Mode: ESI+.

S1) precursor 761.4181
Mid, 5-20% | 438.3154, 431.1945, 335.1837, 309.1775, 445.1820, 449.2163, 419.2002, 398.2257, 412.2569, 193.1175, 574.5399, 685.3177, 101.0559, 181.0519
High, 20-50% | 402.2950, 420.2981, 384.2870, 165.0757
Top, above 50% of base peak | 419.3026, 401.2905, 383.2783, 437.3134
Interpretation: Best ion formula, uncertain: C34H65O18+. This ion alone may not settle the call. Eluted at 3.3 min.
Peaks:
- 449.2163 C17H37O13+
- 437.3134 C22H45O8+
- 419.3026 C22H43O7+
- 401.2905 C22H41O6+
- 383.2783 C22H39O5+
- 335.1837 C19H27O5+
- 165.0757 C6H13O5+

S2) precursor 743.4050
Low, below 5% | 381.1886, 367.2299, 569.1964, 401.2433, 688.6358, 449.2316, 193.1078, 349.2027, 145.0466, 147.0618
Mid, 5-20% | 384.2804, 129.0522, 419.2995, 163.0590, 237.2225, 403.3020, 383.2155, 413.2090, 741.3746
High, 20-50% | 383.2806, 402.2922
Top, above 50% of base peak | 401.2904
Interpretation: Best ion formula, uncertain: C34H63O17+. Eluted at 3.3 min.
Peaks:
- 419.2995 C22H43O7+
- 401.2904 C22H41O6+
- 401.2433 C28H33O2+
- 383.2806 C22H39O5+
- 381.1886 C20H29O7+
- 367.2299 C17H35O8+
- 237.2225 C16H29O+
- 163.0590 C6H11O5+

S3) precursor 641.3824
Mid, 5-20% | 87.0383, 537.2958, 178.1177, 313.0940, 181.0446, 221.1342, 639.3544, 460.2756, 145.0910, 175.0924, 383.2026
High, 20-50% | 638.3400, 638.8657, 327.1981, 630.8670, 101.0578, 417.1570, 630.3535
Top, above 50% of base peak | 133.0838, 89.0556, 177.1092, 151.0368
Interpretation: Best ion formula, uncertain: C34H54N2NaO8+. This ion alone may not settle the call. Eluted at 3.0 min.

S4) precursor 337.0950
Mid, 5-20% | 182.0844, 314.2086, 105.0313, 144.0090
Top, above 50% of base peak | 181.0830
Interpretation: Formula candidates: C14H17N4O4S+ (87% of fragment height). Eluted at 1.8 min.

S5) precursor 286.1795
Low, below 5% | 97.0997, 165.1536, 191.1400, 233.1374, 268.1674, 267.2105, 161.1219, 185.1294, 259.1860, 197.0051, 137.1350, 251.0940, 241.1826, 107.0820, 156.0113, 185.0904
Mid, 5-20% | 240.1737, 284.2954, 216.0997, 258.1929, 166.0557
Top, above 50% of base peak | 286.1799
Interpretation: Best ion formula, uncertain: C18H24NO2+. Eluted at 4.5 min.

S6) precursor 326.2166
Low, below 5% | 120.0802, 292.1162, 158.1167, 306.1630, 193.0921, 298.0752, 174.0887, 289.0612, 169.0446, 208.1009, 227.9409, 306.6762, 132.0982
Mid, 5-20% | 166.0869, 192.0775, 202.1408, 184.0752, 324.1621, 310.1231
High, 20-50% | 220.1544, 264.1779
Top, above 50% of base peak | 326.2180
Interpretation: Formula candidates: C14H32NO7+ (43% of fragment height). Eluted at 0.6 min.

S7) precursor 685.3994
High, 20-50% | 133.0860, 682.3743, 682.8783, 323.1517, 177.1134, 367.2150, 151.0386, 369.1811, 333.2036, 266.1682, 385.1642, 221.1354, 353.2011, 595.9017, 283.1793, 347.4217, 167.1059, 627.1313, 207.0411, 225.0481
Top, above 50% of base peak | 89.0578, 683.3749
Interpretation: By mass alone: 89.0578 C4H9O2+. Eluted at 3.0 min.

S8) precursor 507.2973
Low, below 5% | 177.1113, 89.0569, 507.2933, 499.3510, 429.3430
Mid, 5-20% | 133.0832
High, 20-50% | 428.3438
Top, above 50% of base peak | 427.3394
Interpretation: [M+Na]+ of C23H48O8S; a weak lead is CCCCCCCCCCCCCCCOCCOCCOCCOCCOS(=O)(=O)O or something close to it. Eluted at 5.9 min.
Possible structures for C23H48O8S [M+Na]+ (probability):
- CCCCCCCCCCCCCCCOCCOCCOCCOCCOS(=O)(=O)O, p=67%
- not listed, p=33%
Peaks:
- 507.2933 precursor
- 427.3394 C23H48NaO5+ (SO3 lost)
- 177.1113 C8H17O4+

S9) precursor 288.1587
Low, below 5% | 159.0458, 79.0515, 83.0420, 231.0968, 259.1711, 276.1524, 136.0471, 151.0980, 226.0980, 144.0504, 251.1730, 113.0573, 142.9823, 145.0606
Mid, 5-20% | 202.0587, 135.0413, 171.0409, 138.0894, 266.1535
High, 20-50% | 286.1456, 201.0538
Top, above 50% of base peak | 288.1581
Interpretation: Ion C17H22NO3+, likely [M+H]+ of C17H21NO3; structure open. Eluted at 3.9 min.

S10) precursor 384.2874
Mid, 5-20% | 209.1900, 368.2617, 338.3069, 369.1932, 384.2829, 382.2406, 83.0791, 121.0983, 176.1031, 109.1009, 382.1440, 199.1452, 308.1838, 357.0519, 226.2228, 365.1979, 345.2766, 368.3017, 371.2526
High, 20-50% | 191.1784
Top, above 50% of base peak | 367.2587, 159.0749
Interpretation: Ion C20H38N3O4+, likely [M+H]+ of C20H37N3O4; structure open. Class: Carboxylic acids and derivatives. Eluted at 4.0 min.
Peaks:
- 384.2829 precursor
- 367.2587 C20H35N2O4+ (NH3 lost)
- 345.2766 C18H37N2O4+ (C2HN lost)
- 209.1900 C14H25O+ (C6H13N3O3 lost)
- 191.1784 C14H23+ (C6H15N3O4 lost)
- 176.1031 C6H14N3O3+
- 159.0749 C6H11N2O3+
- 121.0983 C4H13N2O2+
- 109.1009 C8H13+

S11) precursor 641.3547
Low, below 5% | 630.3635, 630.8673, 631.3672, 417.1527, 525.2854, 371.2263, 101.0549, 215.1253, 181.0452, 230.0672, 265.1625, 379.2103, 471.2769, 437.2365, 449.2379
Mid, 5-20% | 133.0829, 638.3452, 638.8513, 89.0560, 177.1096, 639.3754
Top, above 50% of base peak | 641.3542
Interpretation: Best ion formula, uncertain: C34H49N4O8+. This ion alone may not settle the call. Eluted at 3.0 min.

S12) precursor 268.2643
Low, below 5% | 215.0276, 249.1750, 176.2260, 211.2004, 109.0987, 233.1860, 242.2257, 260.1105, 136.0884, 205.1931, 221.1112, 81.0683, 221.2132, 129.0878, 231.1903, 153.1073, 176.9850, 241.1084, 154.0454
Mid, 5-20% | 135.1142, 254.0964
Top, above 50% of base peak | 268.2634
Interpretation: Best ion formula, uncertain: C17H34NO+. May be an in-source fragment. Eluted at 4.0 min.

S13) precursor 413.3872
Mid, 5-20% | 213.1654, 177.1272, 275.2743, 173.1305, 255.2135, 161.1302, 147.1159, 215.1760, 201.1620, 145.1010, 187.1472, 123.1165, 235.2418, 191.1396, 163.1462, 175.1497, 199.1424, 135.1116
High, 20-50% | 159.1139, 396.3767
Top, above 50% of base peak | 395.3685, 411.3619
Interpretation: By mass alone: 145.1010 C11H13+, 123.1165 C9H15+. Eluted at 6.0 min.

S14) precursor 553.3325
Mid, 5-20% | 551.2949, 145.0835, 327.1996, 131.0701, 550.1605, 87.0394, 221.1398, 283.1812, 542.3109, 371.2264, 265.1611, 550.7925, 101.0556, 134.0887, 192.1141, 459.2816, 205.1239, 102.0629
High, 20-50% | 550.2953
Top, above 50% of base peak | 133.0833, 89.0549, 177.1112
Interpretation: Best ion formula, uncertain: C28H50NaO9+. The call may need more than this one scan. Eluted at 2.9 min.

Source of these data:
Sample origin: Homo sapiens
Instrument: maXis
Material: skin
Clinical group: healthy
Project: DrugMetabolism
Tags: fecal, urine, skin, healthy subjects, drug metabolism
